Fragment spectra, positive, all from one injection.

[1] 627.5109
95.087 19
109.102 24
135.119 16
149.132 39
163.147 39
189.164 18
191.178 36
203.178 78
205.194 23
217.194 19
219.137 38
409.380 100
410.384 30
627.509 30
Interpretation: Low-mass fragments fit 109.102 C8H13+, 95.087 C7H11+. Observed at 1029 s.

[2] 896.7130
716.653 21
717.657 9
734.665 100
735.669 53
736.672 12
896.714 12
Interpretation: Neutral losses: C6H10O5 to 734.665, C6H12O6 to 716.653. Observed at 1029 s.

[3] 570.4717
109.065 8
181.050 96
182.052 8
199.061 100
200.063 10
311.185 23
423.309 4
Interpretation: C33H64NO6+; most likely C33H60O6 as [M+NH4]+. No structure assigned. Estimated probability 0.83. Observed at 1030 s.
Peaks: 311.185: C17H27O5+; 199.061: C9H11O5+; 181.050: C9H9O4+; 109.065: C7H9O+
Candidates for C33H60O6 [M+NH4]+, with the chance of each: 0.16 tris(2-ethylhexyl) cyclohexane-1,2,4-tricarboxylate, CCCCC(CC)COC(=O)C1CCC(C(=O)OCC(CC)CCCC)C(C(=O)OCC(CC)CCCC)C1; 0.09 tris(2-ethylhexyl) cyclohexane-1,2,3-tricarboxylate, CCCCC(CC)COC(=O)C1CCCC(C(=O)OCC(CC)CCCC)C1C(=O)OCC(CC)CCCC; 0.07 tris(2-ethylhexyl) cyclohexane-1,3,5-tricarboxylate, CCCCC(CC)COC(=O)C1CC(C(=O)OCC(CC)CCCC)CC(C(=O)OCC(CC)CCCC)C1; 0.06 trioctyl cyclohexane-1,3,5-tricarboxylate, CCCCCCCCOC(=O)C1CC(C(=O)OCCCCCCCC)CC(C(=O)OCCCCCCCC)C1; 0.05 tris(6-methylheptyl) cyclohexane-1,2,3-tricarboxylate, CC(C)CCCCCOC(=O)C1CCCC(C(=O)OCCCCCC(C)C)C1C(=O)OCCCCCC(C)C; 0.57 other

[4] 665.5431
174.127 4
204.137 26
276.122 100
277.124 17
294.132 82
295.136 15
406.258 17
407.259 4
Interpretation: Tentative composition C39H73N2O6+. Estimated probability 0.51. Observed at 1031 s.
Peaks: 294.132: C15H20NO5+; 276.122: C15H18NO4+; 204.137: C13H18NO+; 174.127: C12H16N+

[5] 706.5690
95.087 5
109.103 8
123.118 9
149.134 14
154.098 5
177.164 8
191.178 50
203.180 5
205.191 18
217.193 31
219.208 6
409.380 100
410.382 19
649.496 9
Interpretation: Low-mass fragments fit 149.134 C11H17+, 123.118 C9H15+. Observed at 1032 s.

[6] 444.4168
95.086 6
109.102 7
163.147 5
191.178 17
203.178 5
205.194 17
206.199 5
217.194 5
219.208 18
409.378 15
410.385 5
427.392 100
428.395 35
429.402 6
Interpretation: C30H54NO+; most likely C30H50O as [M+NH4]+. No structure assigned. Estimated probability 0.73. Observed at 1033 s.
Peaks: 427.392: C30H51O+ loss of NH3; 409.378: C30H49+ loss of H2O + NH3; 219.208: C16H27+; 217.194: C16H25+; 205.194: C15H25+; 203.178: C15H23+; 191.178: C14H23+; 163.147: C12H19+; 109.102: C8H13+; 95.086: C7H11+
Candidates for C30H50O [M+NH4]+, with the chance of each: 0.21 beta-amyrin, CC1(C)CCC2(C)CCC3(C)C(=CCC4C5(C)CCC(O)C(C)(C)C5CCC43C)C2C1; 0.04 CC(C)C1=C2CCC3(C)C(CCC4C5(C)CCC(O)C(C)(C)C5CCC43C)C2(C)CC1; 0.75 other

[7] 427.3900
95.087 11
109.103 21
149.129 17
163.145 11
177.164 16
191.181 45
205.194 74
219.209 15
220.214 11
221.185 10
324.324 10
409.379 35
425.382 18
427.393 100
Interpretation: Tentative composition C30H51O+. Observed at 1035 s.

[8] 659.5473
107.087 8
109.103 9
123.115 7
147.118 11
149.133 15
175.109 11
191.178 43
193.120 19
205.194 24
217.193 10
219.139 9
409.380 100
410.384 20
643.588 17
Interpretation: Low-mass fragments fit 149.133 C11H17+, 107.087 C8H11+. Observed at 1036 s.

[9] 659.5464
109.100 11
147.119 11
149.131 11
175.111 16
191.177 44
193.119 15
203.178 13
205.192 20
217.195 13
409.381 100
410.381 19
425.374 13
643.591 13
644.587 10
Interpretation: Candidate ion formulas, none certain: C37H76N2O5P+ (score 0.13, explains 87%). Observed at 1037 s.

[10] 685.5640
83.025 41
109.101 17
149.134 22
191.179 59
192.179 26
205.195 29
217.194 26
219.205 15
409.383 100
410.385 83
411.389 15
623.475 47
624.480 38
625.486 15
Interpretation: Low-mass fragments fit 149.134 C11H17+, 83.025 C3H3N2O+. Observed at 1039 s.

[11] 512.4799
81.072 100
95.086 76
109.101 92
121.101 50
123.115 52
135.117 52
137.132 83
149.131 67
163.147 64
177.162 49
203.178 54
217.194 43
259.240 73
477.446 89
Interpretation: C35H62NO+; most likely C35H58O as [M+NH4]+. No structure assigned. Estimated probability 0.83. Observed at 1042 s.
Peaks: 477.446: C35H57+ loss of H2O + NH3; 259.240: C19H31+; 217.194: C16H25+; 203.178: C15H23+; 177.162: C13H21+; 163.147: C12H19+; 149.131: C11H17+; 137.132: C10H17+; 135.117: C10H15+; 123.115: C9H15+; 121.101: C9H13+; 109.101: C8H13+; 95.086: C7H11+

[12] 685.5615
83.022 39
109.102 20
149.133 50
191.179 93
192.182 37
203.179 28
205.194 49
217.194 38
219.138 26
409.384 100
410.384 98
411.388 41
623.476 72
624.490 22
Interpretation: Low-mass fragments fit 149.133 C11H17+, 109.102 C8H13+, 83.022 C3H3N2O+. Observed at 1045 s.

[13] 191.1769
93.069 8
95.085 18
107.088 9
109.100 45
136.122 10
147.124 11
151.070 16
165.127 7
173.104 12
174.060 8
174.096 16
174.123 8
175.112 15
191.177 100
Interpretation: Tentative composition C14H23+. This scan alone may not settle the call. Observed at 1045 s.

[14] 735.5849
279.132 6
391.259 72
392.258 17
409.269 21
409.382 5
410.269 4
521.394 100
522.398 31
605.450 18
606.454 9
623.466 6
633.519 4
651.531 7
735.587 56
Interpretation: Tentative composition C43H79N2O7+. Estimated probability 0.70. Observed at 1047 s.
Peaks: 735.587: C43H79N2O7+ precursor; 633.519: C38H69N2O5+ loss of C5H10O2; 623.466: C35H63N2O7+ loss of C8H16; 605.450: C35H61N2O6+ loss of C8H18O; 521.394: C30H53N2O5+; 409.269: C22H37N2O5+; 392.258: C26H34NO2+; 279.132: C14H19N2O4+

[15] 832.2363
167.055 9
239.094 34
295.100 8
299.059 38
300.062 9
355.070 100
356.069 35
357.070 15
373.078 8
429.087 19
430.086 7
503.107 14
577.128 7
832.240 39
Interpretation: Reads as siloxane background ion. Estimated probability 0.95. Observed at 1047 s.

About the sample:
Organism: Euphorbia fiherenensis
Mass spectrometer: Maxis II q-TOF
Study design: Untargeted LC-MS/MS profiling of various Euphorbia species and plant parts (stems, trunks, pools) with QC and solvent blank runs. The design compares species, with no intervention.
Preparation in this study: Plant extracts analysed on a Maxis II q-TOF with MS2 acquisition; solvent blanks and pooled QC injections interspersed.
Material: trunk
Study: Various plant parts
Tags: Euphorbia, LC-MS
MassIVE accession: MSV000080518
